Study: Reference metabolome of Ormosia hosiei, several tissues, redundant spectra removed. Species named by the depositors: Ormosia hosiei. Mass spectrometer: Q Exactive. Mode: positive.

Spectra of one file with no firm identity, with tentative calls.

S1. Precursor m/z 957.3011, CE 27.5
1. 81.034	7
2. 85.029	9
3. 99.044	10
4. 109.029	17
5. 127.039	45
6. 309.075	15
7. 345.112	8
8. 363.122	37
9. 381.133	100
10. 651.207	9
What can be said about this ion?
Tentative composition C46H53O22+. Confidence 0.83.
Peak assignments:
- m/z 651.207 C34H35O13+
- m/z 381.133 C22H21O6+
- m/z 363.122 C22H19O5+
- m/z 345.112 C22H17O4+
- m/z 309.075 C18H13O5+
- m/z 127.039 C6H7O3+
- m/z 109.029 C6H5O2+
- m/z 99.044 C5H7O2+
- m/z 85.029 C4H5O2+
- m/z 81.034 C5H5O+

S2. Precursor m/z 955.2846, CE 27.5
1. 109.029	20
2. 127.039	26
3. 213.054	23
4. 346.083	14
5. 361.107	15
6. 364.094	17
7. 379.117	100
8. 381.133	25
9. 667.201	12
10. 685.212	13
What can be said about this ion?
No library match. No formula scored well. Small ions: 127.039 C6H7O3+, 109.029 C6H5O2+.

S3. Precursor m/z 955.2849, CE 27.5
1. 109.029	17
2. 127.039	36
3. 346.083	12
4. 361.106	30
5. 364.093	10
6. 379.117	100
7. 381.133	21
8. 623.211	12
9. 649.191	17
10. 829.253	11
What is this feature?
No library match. No formula scored well. Small ions: 127.039 C6H7O3+, 109.029 C6H5O2+.

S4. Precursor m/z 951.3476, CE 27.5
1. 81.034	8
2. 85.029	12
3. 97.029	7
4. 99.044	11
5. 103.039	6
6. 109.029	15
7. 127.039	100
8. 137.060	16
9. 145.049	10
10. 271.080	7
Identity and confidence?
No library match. No formula scored well. Small ions: 127.039 C6H7O3+, 109.029 C6H5O2+, 103.039 C4H7O3+, 99.044 C5H7O2+, 97.029 C5H5O2+, 85.029 C4H5O2+, 81.034 C5H5O+.

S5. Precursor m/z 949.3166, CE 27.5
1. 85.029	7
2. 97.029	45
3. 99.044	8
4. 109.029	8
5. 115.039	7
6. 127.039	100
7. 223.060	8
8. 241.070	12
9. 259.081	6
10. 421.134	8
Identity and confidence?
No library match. No formula scored well. Small ions: 127.039 C6H7O3+, 115.039 C5H7O3+, 109.029 C6H5O2+, 99.044 C5H7O2+, 97.029 C5H5O2+, 85.029 C4H5O2+.

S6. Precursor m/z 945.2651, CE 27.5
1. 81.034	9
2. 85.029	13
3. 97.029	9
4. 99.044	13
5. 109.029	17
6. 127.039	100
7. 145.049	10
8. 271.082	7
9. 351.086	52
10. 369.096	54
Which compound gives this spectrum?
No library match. No formula scored well. Small ions: 127.039 C6H7O3+, 109.029 C6H5O2+, 99.044 C5H7O2+, 97.029 C5H5O2+, 85.029 C4H5O2+, 81.034 C5H5O+.

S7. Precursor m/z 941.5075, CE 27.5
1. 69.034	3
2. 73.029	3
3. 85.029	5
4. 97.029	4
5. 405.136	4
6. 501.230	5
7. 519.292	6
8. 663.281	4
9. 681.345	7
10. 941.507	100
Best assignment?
Ion C46H78NaO18+, likely [M+Na]+ of C46H78O18; structure open. Confidence 0.75.
Peak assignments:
- m/z 941.507 C46H78NaO18+ precursor
- m/z 681.345 C33H54NaO13+
- m/z 519.292 C27H44NaO8+
- m/z 501.230 C22H38NaO11+
- m/z 405.136 C15H26NaO11+
- m/z 97.029 C5H5O2+
- m/z 85.029 C4H5O2+
- m/z 73.029 C3H5O2+
- m/z 69.034 C4H5O+

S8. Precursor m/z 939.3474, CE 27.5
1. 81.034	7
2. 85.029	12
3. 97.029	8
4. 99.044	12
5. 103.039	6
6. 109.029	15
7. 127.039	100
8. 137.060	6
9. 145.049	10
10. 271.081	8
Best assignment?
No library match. No formula scored well. Small ions: 127.039 C6H7O3+, 109.029 C6H5O2+, 103.039 C4H7O3+, 99.044 C5H7O2+, 97.029 C5H5O2+, 85.029 C4H5O2+, 81.034 C5H5O+.
